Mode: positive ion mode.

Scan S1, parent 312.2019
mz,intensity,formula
73.0285,24,C3H5O2+
85.0286,33,C4H5O2+
89.0595,52,C4H9O2+
91.0542,100,C7H7+
133.0862,25,C6H13O3+ (C7H17NO4 lost)
149.0230,42,
151.0389,53,C8H7O3+ (C5H23NO4 lost)
239.1491,40,C10H23O6+ (C3H7NO lost)
248.9005,75,
266.9111,75,
Annotation: Likely formula C13H26O7 ([M+NH4]+, ion C13H30NO7+). A better scan would help confirm this. Estimated probability 0.72. Eluted at 1.2 min.

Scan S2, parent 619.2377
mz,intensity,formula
85.0283,9,C4H5O2+
107.0491,6,C7H7O+
123.0439,4,C7H7O2+
133.0647,6,C9H9O+
147.0439,16,C9H7O2+
147.0803,5,C10H11O+
253.0856,10,C16H13O3+
295.1325,100,C19H19O3+
296.1359,10,
Annotation: Best ion formula, uncertain: C31H39O13+. Estimated probability 0.83. Eluted at 3.7 min.

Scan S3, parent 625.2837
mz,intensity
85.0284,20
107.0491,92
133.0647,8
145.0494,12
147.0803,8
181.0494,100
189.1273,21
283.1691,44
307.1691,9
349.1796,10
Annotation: Fragments with one fitting formula: 145.0494 C6H9O4+, 107.0491 C7H7O+, 85.0284 C4H5O2+. No confident formula. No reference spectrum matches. Eluted at 4.1 min.

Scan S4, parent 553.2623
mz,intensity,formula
125.0960,4,C8H13O+
317.0840,89,C11H18NaO9+
318.0875,6,
553.2602,100,C26H42NaO11+ precursor
Annotation: Likely formula C26H42O11 ([M+Na]+, ion C26H42NaO11+). Estimated probability 0.77. Eluted at 5.3 min.

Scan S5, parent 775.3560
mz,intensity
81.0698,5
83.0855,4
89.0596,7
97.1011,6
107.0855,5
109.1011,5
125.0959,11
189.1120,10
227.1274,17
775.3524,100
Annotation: Fragments with one fitting formula: 125.0959 C8H13O+, 109.1011 C8H13+, 107.0855 C8H11+, 97.1011 C7H13+, 89.0596 C4H9O2+, 83.0855 C6H11+, 81.0698 C6H9+. Commonly read as 89.0596 (polyethylene glycol unit), though other structures fit. No confident formula. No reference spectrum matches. Eluted at 6.7 min.

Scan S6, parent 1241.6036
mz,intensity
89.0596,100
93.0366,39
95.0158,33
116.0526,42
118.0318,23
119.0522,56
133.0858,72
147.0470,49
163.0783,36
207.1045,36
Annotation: Fragments with one fitting formula: 133.0858 C6H13O3+, 89.0596 C4H9O2+. Commonly read as 133.0858 (polyethylene glycol unit), 89.0596 (polyethylene glycol unit), though other structures fit. No confident formula. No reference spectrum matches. Eluted at 9.8 min.

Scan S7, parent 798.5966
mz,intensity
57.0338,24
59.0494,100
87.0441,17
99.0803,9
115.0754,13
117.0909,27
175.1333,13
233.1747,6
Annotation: Fragments with one fitting formula: 117.0909 C6H13O2+, 115.0754 C6H11O2+, 99.0803 C6H11O+, 87.0441 C4H7O2+, 59.0494 C3H7O+, 57.0338 C3H5O+. No confident formula. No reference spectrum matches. Eluted at 10.8 min.

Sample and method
Source given for the study: built environment
Acquired on: Q Exactive
Study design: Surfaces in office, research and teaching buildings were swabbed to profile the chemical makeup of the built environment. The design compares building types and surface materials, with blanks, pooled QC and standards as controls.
Setting: research building
Method: C18 positive ESI Q Exactive Plus
Material: metal surface swab
Extract: 50% ethanol
Surface location: MensRestroom_DoorHandle
Data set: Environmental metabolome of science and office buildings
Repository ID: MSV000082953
